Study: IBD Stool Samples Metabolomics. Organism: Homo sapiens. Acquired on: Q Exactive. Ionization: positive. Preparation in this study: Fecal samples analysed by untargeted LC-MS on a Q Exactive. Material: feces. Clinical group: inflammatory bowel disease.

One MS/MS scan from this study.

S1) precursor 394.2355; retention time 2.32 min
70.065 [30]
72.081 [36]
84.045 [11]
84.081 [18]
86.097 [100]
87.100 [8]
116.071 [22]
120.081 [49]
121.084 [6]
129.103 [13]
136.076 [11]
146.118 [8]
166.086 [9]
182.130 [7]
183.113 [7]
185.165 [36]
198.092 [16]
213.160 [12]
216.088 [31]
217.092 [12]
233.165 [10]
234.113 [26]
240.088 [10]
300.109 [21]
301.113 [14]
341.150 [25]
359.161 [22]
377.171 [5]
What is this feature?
Likely formula C20H31N3O5 ([M+H]+, ion C20H32N3O5+). Class: Polypeptides. (p = 0.77).
Annotated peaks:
- 70.065 C4H8N+
- 72.081 C4H10N+
- 84.045 C4H6NO+
- 84.081 C5H10N+
- 86.097 C5H12N+
- 116.071 C5H10NO2+
- 120.081 C8H10N+
- 129.103 C6H13N2O+
- 136.076 C8H10NO+
- 146.118 C7H16NO2+
- 166.086 C9H12NO2+
- 182.130 C9H16N3O+
- 183.113 C9H15N2O2+
- 185.165 C10H21N2O+
- 198.092 C13H12NO+
- 213.160 C11H21N2O2+
- 233.165 C14H21N2O+
- 234.113 C13H16NO3+
